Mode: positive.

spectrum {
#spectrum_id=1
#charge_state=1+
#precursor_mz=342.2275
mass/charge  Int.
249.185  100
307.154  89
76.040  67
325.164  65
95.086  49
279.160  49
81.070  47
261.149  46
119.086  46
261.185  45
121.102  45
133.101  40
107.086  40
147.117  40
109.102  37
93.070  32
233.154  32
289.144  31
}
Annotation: Tentatively the lipid FA 16:2;O2 amide of glycine (C18H31NO5, [M+H]+). Retention time: 7.3 min.
Annotated peaks: m/z 279.160 C16H23O4+ | m/z 261.185 C17H25O2+ | m/z 261.149 C16H21O3+ | m/z 249.185 C16H25O2+ | m/z 233.154 C15H21O2+ | m/z 147.117 C11H15+ | m/z 133.101 C10H13+ | m/z 121.102 C9H13+ | m/z 119.086 C9H11+ | m/z 109.102 C8H13+ | m/z 107.086 C8H11+ | m/z 95.086 C7H11+ | m/z 93.070 C7H9+ | m/z 81.070 C6H9+ | m/z 76.040 C2H6NO2+

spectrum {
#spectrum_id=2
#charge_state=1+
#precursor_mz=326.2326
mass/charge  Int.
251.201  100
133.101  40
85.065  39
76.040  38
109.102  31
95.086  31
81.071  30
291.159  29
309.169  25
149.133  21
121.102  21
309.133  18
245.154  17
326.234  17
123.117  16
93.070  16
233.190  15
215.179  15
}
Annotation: Tentatively the lipid FA 16:2;O amide of glycine (C18H31NO4, [M+H]+). Retention time: 7.3 min.
Annotated peaks: m/z 326.234 C18H32NO4+ precursor | m/z 251.201 C16H27O2+ | m/z 245.154 C16H21O2+ | m/z 233.190 C16H25O+ | m/z 215.179 C16H23+ | m/z 149.133 C11H17+ | m/z 133.101 C10H13+ | m/z 123.117 C9H15+ | m/z 121.102 C9H13+ | m/z 109.102 C8H13+ | m/z 95.086 C7H11+ | m/z 93.070 C7H9+ | m/z 85.065 C5H9O+ | m/z 81.071 C6H9+ | m/z 76.040 C2H6NO2+

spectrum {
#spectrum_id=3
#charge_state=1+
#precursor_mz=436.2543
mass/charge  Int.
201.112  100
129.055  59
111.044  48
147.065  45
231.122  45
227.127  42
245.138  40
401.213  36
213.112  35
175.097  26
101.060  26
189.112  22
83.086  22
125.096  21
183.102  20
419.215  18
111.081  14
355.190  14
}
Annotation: Tentatively (AA-BD)2 linear, O=C(O)CCCCC(=O)OCCCCOC(=O)CCCCC(=O)OCCCCO (C20H34O9, [M+NH4]+). Retention time: 7.4 min.
Structure candidates for C20H34O9 [M+NH4]+, most likely first: (AA-BD)2 linear, O=C(O)CCCCC(=O)OCCCCOC(=O)CCCCC(=O)OCCCCO: 0.58 | not listed: 0.42
Annotated peaks: m/z 231.122 C11H19O5+ | m/z 227.127 C12H19O4+ | m/z 201.112 C10H17O4+ | m/z 189.112 C9H17O4+ | m/z 183.102 C10H15O3+ | m/z 175.097 C8H15O4+ | m/z 147.065 C6H11O4+ | m/z 129.055 C6H9O3+ | m/z 125.096 C8H13O+ | m/z 111.081 C7H11O+ | m/z 111.044 C6H7O2+ | m/z 101.060 C5H9O2+ | m/z 83.086 C6H11+

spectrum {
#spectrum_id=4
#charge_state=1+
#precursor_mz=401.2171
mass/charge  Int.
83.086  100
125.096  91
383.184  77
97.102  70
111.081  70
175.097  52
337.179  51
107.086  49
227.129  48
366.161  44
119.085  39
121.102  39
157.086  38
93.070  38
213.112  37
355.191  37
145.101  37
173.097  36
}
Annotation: Tentative composition C20H33O8+. Retention time: 7.5 min.
Annotated peaks: m/z 227.129 C12H19O4+ | m/z 213.112 C11H17O4+ | m/z 175.097 C8H15O4+ | m/z 173.097 C12H13O+ | m/z 157.086 C8H13O3+ | m/z 125.096 C8H13O+ | m/z 121.102 C9H13+ | m/z 119.085 C9H11+ | m/z 111.081 C7H11O+ | m/z 107.086 C8H11+ | m/z 97.102 C7H13+ | m/z 93.070 C7H9+ | m/z 83.086 C6H11+

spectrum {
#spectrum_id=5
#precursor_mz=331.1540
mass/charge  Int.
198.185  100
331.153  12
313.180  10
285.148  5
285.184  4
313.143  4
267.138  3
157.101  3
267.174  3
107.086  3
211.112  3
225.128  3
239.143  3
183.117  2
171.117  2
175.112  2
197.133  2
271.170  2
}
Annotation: Composition C19H23O5+; not identified further. This scan alone may not settle the call. Some main peaks are unassigned, so the spectrum may be mixed. Retention time: 7.6 min.

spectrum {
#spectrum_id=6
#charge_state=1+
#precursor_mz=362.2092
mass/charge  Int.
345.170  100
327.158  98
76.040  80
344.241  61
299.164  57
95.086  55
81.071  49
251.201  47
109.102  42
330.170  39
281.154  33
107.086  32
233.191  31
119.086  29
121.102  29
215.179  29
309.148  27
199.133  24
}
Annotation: Low-mass fragments fit 121.102 C9H13+, 119.086 C9H11+, 109.102 C8H13+, 107.086 C8H11+, 95.086 C7H11+. Retention time: 7.7 min.

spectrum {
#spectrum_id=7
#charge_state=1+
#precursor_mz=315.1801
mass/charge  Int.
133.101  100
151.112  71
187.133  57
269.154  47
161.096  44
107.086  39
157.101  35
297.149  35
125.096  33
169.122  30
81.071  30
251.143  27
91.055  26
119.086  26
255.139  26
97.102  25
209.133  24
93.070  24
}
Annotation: Tentative composition C16H27O6+. Retention time: 7.8 min.
Annotated peaks: m/z 187.133 C10H19O3+ | m/z 169.122 C10H17O2+ | m/z 161.096 C11H13O+ | m/z 157.101 C12H13+ | m/z 151.112 C10H15O+ | m/z 133.101 C10H13+ | m/z 125.096 C8H13O+ | m/z 119.086 C9H11+ | m/z 107.086 C8H11+ | m/z 97.102 C7H13+ | m/z 93.070 C7H9+ | m/z 91.055 C7H7+ | m/z 81.071 C6H9+

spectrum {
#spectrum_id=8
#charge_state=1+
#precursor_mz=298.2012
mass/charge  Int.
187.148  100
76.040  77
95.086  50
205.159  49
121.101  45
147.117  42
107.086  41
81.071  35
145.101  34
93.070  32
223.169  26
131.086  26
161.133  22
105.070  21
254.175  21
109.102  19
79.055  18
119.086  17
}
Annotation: Tentatively the lipid FA 14:2;O amide of glycine (C16H27NO4, [M+H]+). Retention time: 7.8 min.
Annotated peaks: m/z 254.175 C14H24NO3+ | m/z 223.169 C14H23O2+ | m/z 205.159 C14H21O+ | m/z 187.148 C14H19+ | m/z 161.133 C12H17+ | m/z 147.117 C11H15+ | m/z 131.086 C10H11+ | m/z 121.101 C9H13+ | m/z 119.086 C9H11+ | m/z 109.102 C8H13+ | m/z 107.086 C8H11+ | m/z 105.070 C8H9+ | m/z 95.086 C7H11+ | m/z 93.070 C7H9+ | m/z 81.071 C6H9+ | m/z 79.055 C6H7+ | m/z 76.040 C2H6NO2+

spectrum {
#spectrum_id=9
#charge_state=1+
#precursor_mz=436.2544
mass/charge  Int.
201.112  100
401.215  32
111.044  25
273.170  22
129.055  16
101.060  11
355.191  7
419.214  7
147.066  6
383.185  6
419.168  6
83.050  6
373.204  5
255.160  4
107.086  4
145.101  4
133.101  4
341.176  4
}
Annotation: Likely (AA-BD)2 linear, O=C(O)CCCCC(=O)OCCCCOC(=O)CCCCC(=O)OCCCCO or a close isomer (C20H34O9, [M+NH4]+). Retention time: 7.8 min.
Structure candidates for C20H34O9 [M+NH4]+, most likely first: (AA-BD)2 linear, O=C(O)CCCCC(=O)OCCCCOC(=O)CCCCC(=O)OCCCCO: 0.11 | O=C(O)CCCCC(=O)OCCCCOCCCCOC(=O)CCCCC(=O)O (in silico): 0.03 | not listed: 0.86
Annotated peaks: m/z 273.170 C14H25O5+ | m/z 255.160 C14H23O4+ | m/z 201.112 C10H17O4+ | m/z 147.066 C6H11O4+ | m/z 129.055 C6H9O3+ | m/z 111.044 C6H7O2+ | m/z 107.086 C8H11+ | m/z 101.060 C5H9O2+ | m/z 83.050 C5H7O+

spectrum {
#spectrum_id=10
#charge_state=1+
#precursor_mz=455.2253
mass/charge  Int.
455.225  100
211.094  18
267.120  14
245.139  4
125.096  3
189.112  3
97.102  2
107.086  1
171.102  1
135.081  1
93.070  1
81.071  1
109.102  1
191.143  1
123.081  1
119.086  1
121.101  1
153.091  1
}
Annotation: Tentative composition C21H36NaO9+. Retention time: 7.9 min.
Annotated peaks: m/z 455.225 C21H36NaO9+ precursor | m/z 267.120 C12H20NaO5+ | m/z 245.139 C12H21O5+ | m/z 211.094 C9H16NaO4+ | m/z 189.112 C9H17O4+ | m/z 171.102 C9H15O3+ | m/z 135.081 C9H11O+ | m/z 125.096 C8H13O+ | m/z 107.086 C8H11+ | m/z 97.102 C7H13+ | m/z 93.070 C7H9+ | m/z 81.071 C6H9+

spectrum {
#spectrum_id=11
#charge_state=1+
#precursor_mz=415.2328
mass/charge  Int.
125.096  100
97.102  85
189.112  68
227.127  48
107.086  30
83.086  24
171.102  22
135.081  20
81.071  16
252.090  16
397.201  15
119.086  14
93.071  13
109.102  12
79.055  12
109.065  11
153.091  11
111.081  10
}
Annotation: C21H35O8+; most likely C21H34O8 as [M+H]+. No structure assigned. Retention time: 7.9 min.
Annotated peaks: m/z 227.127 C12H19O4+ | m/z 189.112 C9H17O4+ | m/z 171.102 C9H15O3+ | m/z 153.091 C9H13O2+ | m/z 135.081 C9H11O+ | m/z 125.096 C8H13O+ | m/z 119.086 C9H11+ | m/z 111.081 C7H11O+ | m/z 109.102 C8H13+ | m/z 109.065 C7H9O+ | m/z 107.086 C8H11+ | m/z 97.102 C7H13+ | m/z 93.071 C7H9+ | m/z 83.086 C6H11+ | m/z 81.071 C6H9+ | m/z 79.055 C6H7+

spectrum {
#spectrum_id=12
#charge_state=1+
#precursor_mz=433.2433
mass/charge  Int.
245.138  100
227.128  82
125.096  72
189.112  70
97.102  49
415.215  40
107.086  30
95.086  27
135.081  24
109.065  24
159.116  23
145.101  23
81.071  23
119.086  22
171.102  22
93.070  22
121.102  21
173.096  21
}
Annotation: Tentative composition C21H37O9+. Retention time: 7.9 min.
Annotated peaks: m/z 245.138 C12H21O5+ | m/z 227.128 C12H19O4+ | m/z 189.112 C9H17O4+ | m/z 173.096 C12H13O+ | m/z 171.102 C9H15O3+ | m/z 135.081 C9H11O+ | m/z 125.096 C8H13O+ | m/z 121.102 C9H13+ | m/z 119.086 C9H11+ | m/z 109.065 C7H9O+ | m/z 107.086 C8H11+ | m/z 97.102 C7H13+ | m/z 95.086 C7H11+ | m/z 93.070 C7H9+ | m/z 81.071 C6H9+

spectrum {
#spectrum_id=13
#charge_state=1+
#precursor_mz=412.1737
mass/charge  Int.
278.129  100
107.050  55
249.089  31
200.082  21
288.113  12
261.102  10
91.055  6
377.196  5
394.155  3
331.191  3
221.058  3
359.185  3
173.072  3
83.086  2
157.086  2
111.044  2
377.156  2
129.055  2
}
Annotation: Low-mass fragments fit 107.050 C7H7O+, 91.055 C7H7+. Retention time: 7.9 min.

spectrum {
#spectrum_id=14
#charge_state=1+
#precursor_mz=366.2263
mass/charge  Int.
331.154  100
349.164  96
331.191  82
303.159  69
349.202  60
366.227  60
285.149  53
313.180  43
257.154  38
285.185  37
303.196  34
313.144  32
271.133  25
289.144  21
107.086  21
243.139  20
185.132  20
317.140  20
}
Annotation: C20H32NO5+; most likely C20H28O5 as [M+NH4]+. No structure assigned. Retention time: 7.9 min.
Annotated peaks: m/z 366.227 C20H32NO5+ precursor | m/z 349.202 C20H29O5+ | m/z 331.191 C20H27O4+ | m/z 313.180 C20H25O3+ | m/z 303.196 C19H27O3+ | m/z 303.159 C18H23O4+ | m/z 289.144 C17H21O4+ | m/z 285.185 C19H25O2+ | m/z 285.149 C18H21O3+ | m/z 271.133 C17H19O3+ | m/z 257.154 C17H21O2+ | m/z 107.086 C8H11+

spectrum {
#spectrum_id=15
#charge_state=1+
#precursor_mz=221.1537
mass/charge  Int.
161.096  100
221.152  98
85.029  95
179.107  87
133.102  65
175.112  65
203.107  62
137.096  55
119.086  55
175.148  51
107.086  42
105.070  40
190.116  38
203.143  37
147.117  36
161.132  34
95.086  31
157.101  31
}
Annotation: Losses from the precursor: H2O to 203.143, C3H6 to 179.107, CH2O2 to 175.148, C2H6O to 175.112. Ranked ion formulas (unconfirmed): C14H21O2+ (score 0.91, explains 72%). Assuming C14H21O2+: main product ions: 203.143 C14H19O+, 179.107 C11H15O2+, 175.148 C13H19+, 175.112 C12H15O+, 161.132 C12H17+, 161.096 C11H13O+, 157.101 C12H13+, 147.117 C11H15+, 137.096 C9H13O+, 133.102 C10H13+, 119.086 C9H11+, 107.086 C8H11+, 105.070 C8H9+, 95.086 C7H11+, 85.029 C4H5O2+. Retention time: 8.2 min.

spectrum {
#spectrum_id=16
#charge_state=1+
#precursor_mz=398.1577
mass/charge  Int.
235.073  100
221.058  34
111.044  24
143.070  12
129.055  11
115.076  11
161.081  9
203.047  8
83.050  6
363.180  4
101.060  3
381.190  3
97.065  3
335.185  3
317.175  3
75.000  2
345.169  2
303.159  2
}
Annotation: Ranked ion formulas (unconfirmed): C15H29NO9P+ (score 0.57, explains 80%). Assuming C15H29NO9P+: assigned ions: 235.073 C9H16O5P+, 221.058 C8H14O5P+, 203.047 C8H12O4P+, 161.081 C7H13O4+, 143.070 C7H11O3+, 129.055 C6H9O3+, 115.076 C6H11O2+, 111.044 C6H7O2+, 83.050 C5H7O+. Retention time: 8.2 min.

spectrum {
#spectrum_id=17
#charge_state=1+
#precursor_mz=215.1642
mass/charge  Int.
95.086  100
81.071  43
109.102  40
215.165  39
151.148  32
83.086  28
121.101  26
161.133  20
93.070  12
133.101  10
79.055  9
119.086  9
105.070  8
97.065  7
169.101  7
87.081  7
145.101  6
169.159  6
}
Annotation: C12H23O3+; most likely C12H22O3 as [M+H]+. No structure assigned. Retention time: 8.2 min.
Annotated peaks: m/z 215.165 C12H23O3+ precursor | m/z 169.159 C11H21O+ | m/z 161.133 C12H17+ | m/z 151.148 C11H19+ | m/z 133.101 C10H13+ | m/z 121.101 C9H13+ | m/z 119.086 C9H11+ | m/z 109.102 C8H13+ | m/z 105.070 C8H9+ | m/z 97.065 C6H9O+ | m/z 95.086 C7H11+ | m/z 93.070 C7H9+ | m/z 87.081 C5H11O+ | m/z 83.086 C6H11+ | m/z 81.071 C6H9+ | m/z 79.055 C6H7+

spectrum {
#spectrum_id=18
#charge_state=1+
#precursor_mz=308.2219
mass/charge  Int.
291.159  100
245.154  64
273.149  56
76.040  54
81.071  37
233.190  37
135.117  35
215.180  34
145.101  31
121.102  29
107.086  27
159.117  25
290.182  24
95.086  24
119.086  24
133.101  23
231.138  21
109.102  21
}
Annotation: Tentative composition C18H30NO3+. Retention time: 8.3 min.
Annotated peaks: m/z 245.154 C16H21O2+ | m/z 233.190 C16H25O+ | m/z 231.138 C15H19O2+ | m/z 215.180 C16H23+ | m/z 159.117 C12H15+ | m/z 135.117 C10H15+ | m/z 133.101 C10H13+ | m/z 121.102 C9H13+ | m/z 119.086 C9H11+ | m/z 109.102 C8H13+ | m/z 107.086 C8H11+ | m/z 95.086 C7H11+ | m/z 81.071 C6H9+ | m/z 76.040 C2H6NO2+

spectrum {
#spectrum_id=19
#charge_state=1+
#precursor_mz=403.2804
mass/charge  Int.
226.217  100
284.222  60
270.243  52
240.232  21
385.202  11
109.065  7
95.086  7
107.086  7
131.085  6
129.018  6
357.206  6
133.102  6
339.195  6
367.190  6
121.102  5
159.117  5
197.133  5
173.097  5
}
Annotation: Ranked ion formulas (unconfirmed): C20H39N2O6+ (score 0.53, explains 77%). The first would be C20H38N2O6 as [M+H]+. Assuming C20H39N2O6+: main product ions: 284.222 C16H30NO3+, 270.243 C16H32NO2+, 240.232 C15H30NO+, 226.217 C14H28NO+, 197.133 C15H17+, 173.097 C12H13O+, 159.117 C12H15+, 133.102 C10H13+, 131.085 C10H11+, 129.018 C5H5O4+, 121.102 C9H13+, 109.065 C7H9O+, 107.086 C8H11+, 95.086 C7H11+. Retention time: 8.3 min.

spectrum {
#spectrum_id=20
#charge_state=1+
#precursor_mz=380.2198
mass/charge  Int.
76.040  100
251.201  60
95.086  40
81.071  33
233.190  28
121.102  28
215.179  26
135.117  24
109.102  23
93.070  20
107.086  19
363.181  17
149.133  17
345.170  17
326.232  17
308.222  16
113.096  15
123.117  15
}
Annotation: Low-mass fragments fit 149.133 C11H17+, 135.117 C10H15+, 123.117 C9H15+, 121.102 C9H13+, 113.096 C7H13O+, 109.102 C8H13+, 107.086 C8H11+, 95.086 C7H11+, 93.070 C7H9+, 81.071 C6H9+. Retention time: 8.3 min.

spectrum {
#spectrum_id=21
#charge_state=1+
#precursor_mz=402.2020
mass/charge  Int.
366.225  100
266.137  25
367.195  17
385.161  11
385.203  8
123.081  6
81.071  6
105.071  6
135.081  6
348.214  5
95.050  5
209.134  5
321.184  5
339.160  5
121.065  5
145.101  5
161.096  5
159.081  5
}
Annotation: Losses from the precursor: HCl to 366.225. Low-mass fragments fit 135.081 C9H11O+, 123.081 C8H11O+, 95.050 C6H7O+. Retention time: 8.3 min.

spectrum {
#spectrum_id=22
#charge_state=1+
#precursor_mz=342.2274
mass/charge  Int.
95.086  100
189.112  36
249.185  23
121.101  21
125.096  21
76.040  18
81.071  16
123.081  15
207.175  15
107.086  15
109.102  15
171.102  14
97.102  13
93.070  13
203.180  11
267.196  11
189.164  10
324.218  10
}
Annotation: Tentatively the lipid FA 16:2;O2 amide of glycine (C18H31NO5, [M+H]+). Retention time: 8.3 min.
Annotated peaks: m/z 324.218 C18H30NO4+ | m/z 267.196 C16H27O3+ | m/z 249.185 C16H25O2+ | m/z 207.175 C14H23O+ | m/z 203.180 C15H23+ | m/z 189.164 C14H21+ | m/z 189.112 C9H17O4+ | m/z 171.102 C9H15O3+ | m/z 125.096 C8H13O+ | m/z 123.081 C8H11O+ | m/z 121.101 C9H13+ | m/z 109.102 C8H13+ | m/z 107.086 C8H11+ | m/z 97.102 C7H13+ | m/z 95.086 C7H11+ | m/z 93.070 C7H9+ | m/z 81.071 C6H9+ | m/z 76.040 C2H6NO2+

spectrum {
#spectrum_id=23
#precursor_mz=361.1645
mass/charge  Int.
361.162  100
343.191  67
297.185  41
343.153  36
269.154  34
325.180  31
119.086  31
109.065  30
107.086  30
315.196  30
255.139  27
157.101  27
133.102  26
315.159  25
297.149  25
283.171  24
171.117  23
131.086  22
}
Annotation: Losses from the precursor: CH2O2 to 315.159, CH2O2 + H2O to 297.149. Low-mass fragments fit 157.101 C12H13+, 133.102 C10H13+, 131.086 C10H11+, 119.086 C9H11+, 109.065 C7H9O+, 107.086 C8H11+. Retention time: 8.4 min.

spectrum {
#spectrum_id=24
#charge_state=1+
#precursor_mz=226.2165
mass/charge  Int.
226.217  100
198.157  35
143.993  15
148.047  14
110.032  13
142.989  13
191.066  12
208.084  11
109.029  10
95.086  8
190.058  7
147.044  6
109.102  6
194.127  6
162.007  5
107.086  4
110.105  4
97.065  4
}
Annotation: Tentative composition C14H28NO+. This spectrum alone may not be enough to confirm it. Retention time: 8.4 min.

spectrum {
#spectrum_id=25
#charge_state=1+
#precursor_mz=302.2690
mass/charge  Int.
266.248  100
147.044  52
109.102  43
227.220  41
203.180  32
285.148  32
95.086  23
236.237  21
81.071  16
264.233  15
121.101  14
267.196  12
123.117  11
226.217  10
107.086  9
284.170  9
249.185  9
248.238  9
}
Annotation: Losses from the precursor: 2 H2O to 266.248. Low-mass fragments fit 95.086 C7H11+. Retention time: 8.5 min.

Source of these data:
Source given for the study: environmental samples
Mass spectrometer: Q Exactive
Study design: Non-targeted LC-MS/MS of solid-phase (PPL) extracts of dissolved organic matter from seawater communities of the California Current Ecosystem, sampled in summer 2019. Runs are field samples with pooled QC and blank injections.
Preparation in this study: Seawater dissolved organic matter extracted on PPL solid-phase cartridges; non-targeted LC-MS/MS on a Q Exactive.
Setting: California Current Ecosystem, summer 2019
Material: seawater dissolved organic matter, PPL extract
Extract: PPL solid-phase extraction
Data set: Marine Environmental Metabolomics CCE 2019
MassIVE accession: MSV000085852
